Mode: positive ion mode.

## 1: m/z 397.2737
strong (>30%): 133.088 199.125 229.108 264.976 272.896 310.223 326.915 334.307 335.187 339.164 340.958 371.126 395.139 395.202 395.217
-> Tentative composition C26H37O3+. This scan alone may not settle the call. Elutes at 366 s.

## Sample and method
Sample origin: Cyanobacteria
MS platform: maXis
Preparation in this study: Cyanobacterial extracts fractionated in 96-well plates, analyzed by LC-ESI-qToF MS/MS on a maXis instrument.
Sample: method: LC-ESI-qToF MS/MS, maXis
Project: Cyanobacteria
